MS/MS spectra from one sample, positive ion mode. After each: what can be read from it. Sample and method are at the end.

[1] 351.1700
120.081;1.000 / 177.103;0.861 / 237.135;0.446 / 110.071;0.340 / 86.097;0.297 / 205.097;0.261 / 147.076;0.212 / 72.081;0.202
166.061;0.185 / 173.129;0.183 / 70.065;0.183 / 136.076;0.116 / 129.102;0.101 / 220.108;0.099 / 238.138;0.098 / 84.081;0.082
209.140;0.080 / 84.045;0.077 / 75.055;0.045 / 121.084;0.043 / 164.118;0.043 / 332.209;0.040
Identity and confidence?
Tentative composition C13H27N4O5S+. Another ion of the same compound would help confirm this. (p = 0.71). Eluted at 44 s.
Peak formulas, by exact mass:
  237.135 C11H17N4O2+
  220.108 C11H14N3O2+
  209.140 C10H17N4O+
  205.097 C11H13N2O2+
  177.103 C10H13N2O+
  173.129 C8H17N2O2+
  166.061 C7H8N3O2+
  164.118 C9H14N3+
  147.076 C5H11N2O3+
  136.076 C8H10NO+
  120.081 C8H10N+
  110.071 C5H8N3+
  86.097 C5H12N+
  84.081 C5H10N+
  84.045 C4H6NO+
  75.055 C2H7N2O+
  72.081 C4H10N+
  70.065 C4H8N+

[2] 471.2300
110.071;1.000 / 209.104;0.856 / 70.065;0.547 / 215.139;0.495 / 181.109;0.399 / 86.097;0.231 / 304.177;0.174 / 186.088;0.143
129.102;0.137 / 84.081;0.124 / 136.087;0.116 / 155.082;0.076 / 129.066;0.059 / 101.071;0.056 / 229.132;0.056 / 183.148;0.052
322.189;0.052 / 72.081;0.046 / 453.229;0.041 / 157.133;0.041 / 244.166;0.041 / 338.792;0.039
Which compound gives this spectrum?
Formula candidates: C17H35N4O11+, score 0.20. Small ions: 155.082 C7H11N2O2+, 136.087 C7H10N3+, 129.066 C5H9N2O2+, 110.071 C5H8N3+, 101.071 C4H9N2O+, 86.097 C5H12N+, 84.081 C5H10N+, 70.065 C4H8N+. Eluted at 53 s.

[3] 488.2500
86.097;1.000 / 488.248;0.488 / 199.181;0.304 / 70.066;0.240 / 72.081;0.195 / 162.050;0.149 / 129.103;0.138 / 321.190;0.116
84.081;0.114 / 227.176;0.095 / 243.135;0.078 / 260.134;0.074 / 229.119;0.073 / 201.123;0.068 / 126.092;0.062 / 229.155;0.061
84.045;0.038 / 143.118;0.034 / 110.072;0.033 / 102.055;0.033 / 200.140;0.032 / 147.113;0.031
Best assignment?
Tentative composition C24H34N5O6+. Another ion of the same compound would help confirm this. (p = 0.62). Eluted at 119 s.
Peak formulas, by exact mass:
  488.248 C24H34N5O6+ precursor
  243.135 C11H19N2O4+
  229.155 C11H21N2O3+
  229.119 C10H17N2O4+
  227.176 C12H23N2O2+
  201.123 C9H17N2O3+
  199.181 C11H23N2O+
  126.092 C7H12NO+
  86.097 C5H12N+
  84.081 C5H10N+
  72.081 C4H10N+
  70.066 C4H8N+

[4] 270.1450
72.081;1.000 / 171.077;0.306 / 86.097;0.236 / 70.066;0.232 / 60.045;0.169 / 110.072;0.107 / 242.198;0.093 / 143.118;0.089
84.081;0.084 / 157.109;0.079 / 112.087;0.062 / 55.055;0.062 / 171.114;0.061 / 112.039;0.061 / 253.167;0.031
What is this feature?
C12H20N3O4+; most likely C12H19N3O4 as [M+H]+. No structure assigned. (p = 0.78). Eluted at 125 s.
Peak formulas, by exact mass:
  171.114 C8H15N2O2+ loss of C4H5NO2
  171.077 C7H11N2O3+ loss of C5H9NO
  143.118 C7H15N2O+
  112.087 C5H10N3+
  112.039 C5H6NO2+
  110.072 C5H8N3+
  86.097 C5H12N+
  84.081 C5H10N+
  72.081 C4H10N+
  70.066 C4H8N+
  60.045 C2H6NO+
  55.055 C4H7+

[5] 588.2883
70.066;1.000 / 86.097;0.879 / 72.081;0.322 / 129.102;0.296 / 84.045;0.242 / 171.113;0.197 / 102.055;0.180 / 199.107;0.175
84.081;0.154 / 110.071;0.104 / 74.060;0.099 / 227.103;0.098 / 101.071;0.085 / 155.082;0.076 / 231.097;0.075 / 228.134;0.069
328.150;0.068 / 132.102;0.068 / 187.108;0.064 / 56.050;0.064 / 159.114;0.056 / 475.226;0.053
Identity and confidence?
Formula candidates: C25H42N5O11+, score 0.12. Small ions: 171.113 C8H15N2O2+, 155.082 C7H11N2O2+, 132.102 C6H14NO2+, 110.071 C5H8N3+, 102.055 C4H8NO2+, 101.071 C4H9N2O+, 86.097 C5H12N+, 84.081 C5H10N+, 84.045 C4H6NO+, 74.060 C3H8NO+, 72.081 C4H10N+, 70.066 C4H8N+, 56.050 C3H6N+. Eluted at 126 s.

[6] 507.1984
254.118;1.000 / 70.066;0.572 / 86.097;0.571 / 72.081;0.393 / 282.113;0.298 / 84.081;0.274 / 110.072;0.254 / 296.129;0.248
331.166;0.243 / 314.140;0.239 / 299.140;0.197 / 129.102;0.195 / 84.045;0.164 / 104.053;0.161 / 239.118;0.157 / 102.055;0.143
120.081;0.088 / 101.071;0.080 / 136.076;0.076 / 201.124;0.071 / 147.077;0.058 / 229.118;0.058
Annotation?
Formula candidates: C24H31N2O10+, score 0.17; C25H35N2O5S2+, score 0.14. Losses from the precursor: C6H8O6 to 331.166. Small ions: 147.077 C5H11N2O3+, 136.076 C8H10NO+, 120.081 C8H10N+, 110.072 C5H8N3+, 102.055 C4H8NO2+, 101.071 C4H9N2O+, 86.097 C5H12N+, 84.081 C5H10N+, 84.045 C4H6NO+, 72.081 C4H10N+, 70.066 C4H8N+. Eluted at 126 s.

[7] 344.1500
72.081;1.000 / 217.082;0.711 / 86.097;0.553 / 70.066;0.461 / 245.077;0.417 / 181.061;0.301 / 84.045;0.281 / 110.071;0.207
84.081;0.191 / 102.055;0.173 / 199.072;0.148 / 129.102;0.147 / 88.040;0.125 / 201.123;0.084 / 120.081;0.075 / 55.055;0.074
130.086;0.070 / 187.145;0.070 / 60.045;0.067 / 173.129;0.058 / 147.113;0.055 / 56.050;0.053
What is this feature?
Small ions: 147.113 C6H15N2O2+, 130.086 C6H12NO2+, 120.081 C8H10N+, 110.071 C5H8N3+, 102.055 C4H8NO2+, 88.040 C3H6NO2+, 86.097 C5H12N+, 84.081 C5H10N+, 84.045 C4H6NO+, 72.081 C4H10N+, 70.066 C4H8N+, 60.045 C2H6NO+, 56.050 C3H6N+, 55.055 C4H7+. Eluted at 130 s.

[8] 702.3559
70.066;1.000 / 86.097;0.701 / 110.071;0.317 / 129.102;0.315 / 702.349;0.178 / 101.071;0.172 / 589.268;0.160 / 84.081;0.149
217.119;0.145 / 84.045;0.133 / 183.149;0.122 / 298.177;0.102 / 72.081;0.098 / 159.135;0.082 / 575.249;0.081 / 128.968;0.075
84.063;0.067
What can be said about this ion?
C30H49N9NaO9+; most likely C30H49N9O9 as [M+Na]+. No structure assigned. Another ion of the same compound would help confirm this. (p = 0.73). Eluted at 131 s.
Peak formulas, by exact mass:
  702.349 C30H49N9NaO9+ precursor
  183.149 C10H19N2O+
  110.071 C5H8N3+
  101.071 C4H9N2O+
  86.097 C5H12N+
  84.081 C5H10N+
  84.045 C4H6NO+
  72.081 C4H10N+
  70.066 C4H8N+

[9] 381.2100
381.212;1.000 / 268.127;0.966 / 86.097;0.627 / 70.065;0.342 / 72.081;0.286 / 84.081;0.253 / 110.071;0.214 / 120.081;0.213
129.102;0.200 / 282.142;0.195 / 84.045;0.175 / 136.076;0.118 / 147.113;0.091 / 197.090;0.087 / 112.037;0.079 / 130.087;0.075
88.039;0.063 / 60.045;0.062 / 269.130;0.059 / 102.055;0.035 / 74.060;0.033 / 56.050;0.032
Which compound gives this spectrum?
C16H30N4NaO5+; most likely C16H30N4O5 as [M+Na]+. No structure assigned. (p = 0.88). Eluted at 138 s.
Peak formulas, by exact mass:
  381.212 C16H30N4NaO5+ precursor
  282.142 C11H21N3NaO4+ loss of C5H9NO
  268.127 C10H19N3NaO4+
  197.090 C7H14N2NaO3+
  147.113 C6H15N2O2+
  136.076 C8H10NO+
  130.087 C6H12NO2+
  120.081 C8H10N+
  112.037 C3H7NNaO2+
  110.071 C5H8N3+
  88.039 C3H6NO2+
  86.097 C5H12N+
  84.081 C5H10N+
  84.045 C4H6NO+
  72.081 C4H10N+
  70.065 C4H8N+
  60.045 C2H6NO+

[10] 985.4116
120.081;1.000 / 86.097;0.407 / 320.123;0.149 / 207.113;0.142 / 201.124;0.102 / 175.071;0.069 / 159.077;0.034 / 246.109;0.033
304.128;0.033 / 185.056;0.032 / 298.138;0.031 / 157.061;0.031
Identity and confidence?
Small ions: 120.081 C8H10N+, 86.097 C5H12N+. Eluted at 161 s.

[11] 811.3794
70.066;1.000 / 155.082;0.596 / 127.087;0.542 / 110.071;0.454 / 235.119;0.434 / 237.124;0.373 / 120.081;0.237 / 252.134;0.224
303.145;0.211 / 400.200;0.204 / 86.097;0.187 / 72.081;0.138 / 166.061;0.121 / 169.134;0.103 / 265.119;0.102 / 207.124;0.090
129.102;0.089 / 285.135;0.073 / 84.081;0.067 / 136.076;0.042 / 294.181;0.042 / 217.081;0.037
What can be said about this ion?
Small ions: 169.134 C9H17N2O+, 155.082 C7H11N2O2+, 127.087 C6H11N2O+, 120.081 C8H10N+, 110.071 C5H8N3+, 86.097 C5H12N+, 84.081 C5H10N+, 72.081 C4H10N+, 70.066 C4H8N+. Eluted at 196 s.

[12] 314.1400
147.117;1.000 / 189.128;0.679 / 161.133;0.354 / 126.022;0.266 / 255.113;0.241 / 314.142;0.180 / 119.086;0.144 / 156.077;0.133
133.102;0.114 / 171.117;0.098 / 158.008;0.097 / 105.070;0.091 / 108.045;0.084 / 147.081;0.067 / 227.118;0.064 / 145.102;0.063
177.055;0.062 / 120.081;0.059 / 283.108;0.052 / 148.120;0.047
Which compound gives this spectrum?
Tentative composition C15H24NO4S+. (p = 0.69). Eluted at 218 s.
Peak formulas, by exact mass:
  314.142 C15H24NO4S+ precursor
  189.128 C13H17O+
  177.055 C10H9O3+
  171.117 C13H15+
  161.133 C12H17+
  147.117 C11H15+
  147.081 C10H11O+
  145.102 C11H13+
  133.102 C10H13+
  126.022 C2H8NO3S+
  120.081 C8H10N+
  119.086 C9H11+
  108.045 C6H6NO+
  105.070 C8H9+

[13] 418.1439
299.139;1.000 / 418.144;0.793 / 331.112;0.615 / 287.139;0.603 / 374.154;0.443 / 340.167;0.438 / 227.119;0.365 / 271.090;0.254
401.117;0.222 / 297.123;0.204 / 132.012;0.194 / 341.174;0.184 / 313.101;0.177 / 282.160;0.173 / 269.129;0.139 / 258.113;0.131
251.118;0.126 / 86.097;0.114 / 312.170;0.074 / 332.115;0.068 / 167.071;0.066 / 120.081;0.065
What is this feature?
Formula candidates: C20H24N3O5S+, score 0.86. If right, neutral C20H23N3O5S, [M+H]+. Assuming C20H24N3O5S+: main product ions: 401.117 C20H21N2O5S+, 374.154 C19H24N3O3S+, 340.167 C19H22N3O3+, 331.112 C17H19N2O3S+, 313.101 C17H17N2O2S+, 312.170 C18H22N3O2+, 299.139 C17H19N2O3+, 297.123 C17H17N2O3+, 287.139 C16H19N2O3+, 282.160 C17H20N3O+, 271.090 C15H15N2OS+, 269.129 C16H17N2O2+, 251.118 C16H15N2O+, 227.119 C14H15N2O+, 167.071 C9H11O3+, 132.012 C4H6NO2S+, 120.081 C8H10N+, 86.097 C5H12N+. Losses from the precursor: NH3 to 401.117, CO2 to 374.154. Eluted at 223 s.

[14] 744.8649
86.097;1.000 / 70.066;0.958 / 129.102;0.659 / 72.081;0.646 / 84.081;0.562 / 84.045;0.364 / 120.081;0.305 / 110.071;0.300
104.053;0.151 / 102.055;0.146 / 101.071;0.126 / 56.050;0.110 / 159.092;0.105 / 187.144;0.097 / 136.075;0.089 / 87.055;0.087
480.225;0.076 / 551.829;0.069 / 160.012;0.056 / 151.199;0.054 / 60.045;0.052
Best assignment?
Small ions: 159.092 C10H11N2+, 120.081 C8H10N+, 110.071 C5H8N3+, 102.055 C4H8NO2+, 101.071 C4H9N2O+, 87.055 C3H7N2O+, 86.097 C5H12N+, 84.081 C5H10N+, 84.045 C4H6NO+, 72.081 C4H10N+, 70.066 C4H8N+, 60.045 C2H6NO+, 56.050 C3H6N+. Eluted at 240 s.

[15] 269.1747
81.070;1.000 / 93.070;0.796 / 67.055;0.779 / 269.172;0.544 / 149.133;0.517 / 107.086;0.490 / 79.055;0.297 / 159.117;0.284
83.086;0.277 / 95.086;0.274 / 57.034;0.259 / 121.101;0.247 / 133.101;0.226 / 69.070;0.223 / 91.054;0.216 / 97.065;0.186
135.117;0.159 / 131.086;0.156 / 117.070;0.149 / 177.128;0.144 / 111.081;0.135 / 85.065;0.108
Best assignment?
Formula candidates: C15H25O4+, score 0.89. If right, neutral C15H24O4, [M+H]+. Assuming C15H25O4+: fragments: 177.128 C12H17O+, 159.117 C12H15+, 149.133 C11H17+, 135.117 C10H15+, 133.101 C10H13+, 131.086 C10H11+, 121.101 C9H13+, 117.070 C9H9+, 111.081 C7H11O+, 107.086 C8H11+, 97.065 C6H9O+, 95.086 C7H11+, 93.070 C7H9+, 91.054 C7H7+, 85.065 C5H9O+, 83.086 C6H11+, 81.070 C6H9+, 79.055 C6H7+, 69.070 C5H9+, 67.055 C5H7+, 57.034 C3H5O+. Eluted at 248 s.

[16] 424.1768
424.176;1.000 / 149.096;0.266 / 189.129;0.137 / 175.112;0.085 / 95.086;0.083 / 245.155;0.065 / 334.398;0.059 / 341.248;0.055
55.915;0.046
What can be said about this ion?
Formula candidates: C24H26NO6+, score 0.28. Small ions: 149.096 C10H13O+, 95.086 C7H11+. Eluted at 263 s.

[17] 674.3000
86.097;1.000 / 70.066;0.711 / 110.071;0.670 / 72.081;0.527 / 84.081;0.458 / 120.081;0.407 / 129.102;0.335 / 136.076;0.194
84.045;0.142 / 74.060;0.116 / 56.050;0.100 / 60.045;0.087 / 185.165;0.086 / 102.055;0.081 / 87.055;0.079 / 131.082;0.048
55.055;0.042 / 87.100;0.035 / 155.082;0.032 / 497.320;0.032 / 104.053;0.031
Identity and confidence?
Small ions: 136.076 C8H10NO+, 120.081 C8H10N+, 110.071 C5H8N3+, 102.055 C4H8NO2+, 87.055 C3H7N2O+, 86.097 C5H12N+, 84.081 C5H10N+, 84.045 C4H6NO+, 74.060 C3H8NO+, 72.081 C4H10N+, 70.066 C4H8N+, 60.045 C2H6NO+, 56.050 C3H6N+. Eluted at 278 s.

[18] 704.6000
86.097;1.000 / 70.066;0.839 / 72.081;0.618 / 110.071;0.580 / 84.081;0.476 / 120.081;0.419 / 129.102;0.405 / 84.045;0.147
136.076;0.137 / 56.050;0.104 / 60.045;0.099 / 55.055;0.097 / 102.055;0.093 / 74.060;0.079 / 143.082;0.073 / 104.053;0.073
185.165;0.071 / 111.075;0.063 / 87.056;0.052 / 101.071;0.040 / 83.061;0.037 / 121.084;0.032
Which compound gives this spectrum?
Small ions: 143.082 C6H11N2O2+, 136.076 C8H10NO+, 120.081 C8H10N+, 110.071 C5H8N3+, 102.055 C4H8NO2+, 87.056 C3H7N2O+, 86.097 C5H12N+, 84.081 C5H10N+, 84.045 C4H6NO+, 74.060 C3H8NO+, 72.081 C4H10N+, 70.066 C4H8N+, 60.045 C2H6NO+, 56.050 C3H6N+, 55.055 C4H7+. Eluted at 278 s.

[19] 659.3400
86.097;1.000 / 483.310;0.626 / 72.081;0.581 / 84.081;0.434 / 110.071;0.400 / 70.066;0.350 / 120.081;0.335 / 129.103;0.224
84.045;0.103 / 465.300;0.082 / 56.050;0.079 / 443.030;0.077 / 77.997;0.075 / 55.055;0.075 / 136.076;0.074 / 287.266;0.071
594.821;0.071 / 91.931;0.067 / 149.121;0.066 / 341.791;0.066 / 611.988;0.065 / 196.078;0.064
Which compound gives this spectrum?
Tentative composition C32H47N6O9+. The call may need more than this one scan. (p = 0.70). Eluted at 279 s.
Peak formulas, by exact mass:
  483.310 C26H39N6O3+
  136.076 C8H10NO+
  120.081 C8H10N+
  110.071 C5H8N3+
  86.097 C5H12N+
  84.081 C5H10N+
  84.045 C4H6NO+
  77.997 C4NO+
  72.081 C4H10N+
  70.066 C4H8N+
  56.050 C3H6N+
  55.055 C4H7+

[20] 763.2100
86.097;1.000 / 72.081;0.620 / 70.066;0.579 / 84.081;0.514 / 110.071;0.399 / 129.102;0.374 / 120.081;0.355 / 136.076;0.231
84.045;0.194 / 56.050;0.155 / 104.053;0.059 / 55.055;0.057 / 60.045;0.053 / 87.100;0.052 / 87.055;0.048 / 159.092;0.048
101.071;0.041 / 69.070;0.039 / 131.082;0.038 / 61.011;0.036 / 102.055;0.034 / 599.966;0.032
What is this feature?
Small ions: 136.076 C8H10NO+, 120.081 C8H10N+, 110.071 C5H8N3+, 86.097 C5H12N+, 84.081 C5H10N+, 84.045 C4H6NO+, 72.081 C4H10N+, 70.066 C4H8N+, 60.045 C2H6NO+, 56.050 C3H6N+, 55.055 C4H7+. Eluted at 287 s.

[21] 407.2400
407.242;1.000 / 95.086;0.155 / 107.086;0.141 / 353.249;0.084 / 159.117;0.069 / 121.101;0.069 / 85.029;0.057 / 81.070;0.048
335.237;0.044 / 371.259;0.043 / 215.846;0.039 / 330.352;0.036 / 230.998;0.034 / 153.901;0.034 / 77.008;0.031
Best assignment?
Tentative composition C21H36NaO6+. Another ion of the same compound would help confirm this. (p = 0.59). Eluted at 289 s.
Peak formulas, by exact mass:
  407.242 C21H36NaO6+ precursor
  159.117 C12H15+
  121.101 C9H13+
  107.086 C8H11+
  95.086 C7H11+
  85.029 C4H5O2+
  81.070 C6H9+

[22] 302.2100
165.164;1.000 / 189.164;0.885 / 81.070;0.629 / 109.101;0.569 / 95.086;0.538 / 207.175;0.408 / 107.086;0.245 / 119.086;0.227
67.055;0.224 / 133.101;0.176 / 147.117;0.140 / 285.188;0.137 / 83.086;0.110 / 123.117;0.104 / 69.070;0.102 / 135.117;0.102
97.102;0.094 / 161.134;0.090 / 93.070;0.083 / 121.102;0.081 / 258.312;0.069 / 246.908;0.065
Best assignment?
Small ions: 165.164 C12H21+, 147.117 C11H15+, 135.117 C10H15+, 123.117 C9H15+, 121.102 C9H13+, 119.086 C9H11+, 109.101 C8H13+, 107.086 C8H11+, 97.102 C7H13+, 95.086 C7H11+, 93.070 C7H9+, 83.086 C6H11+, 81.070 C6H9+, 69.070 C5H9+, 67.055 C5H7+. Eluted at 304 s.

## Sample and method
Sample origin: Mus musculus
MS platform: Q Exactive
Preparation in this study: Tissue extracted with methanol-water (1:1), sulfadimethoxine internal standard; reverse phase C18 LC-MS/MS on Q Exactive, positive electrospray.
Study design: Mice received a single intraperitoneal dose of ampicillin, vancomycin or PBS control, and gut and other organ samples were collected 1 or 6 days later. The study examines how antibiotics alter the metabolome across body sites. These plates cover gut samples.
Material: ileum
Extract: methanol-water (1:1)
Method: reverse phase C18, positive ESI, Q Exactive
Title: ABX 3D Mouse Plates 1-16
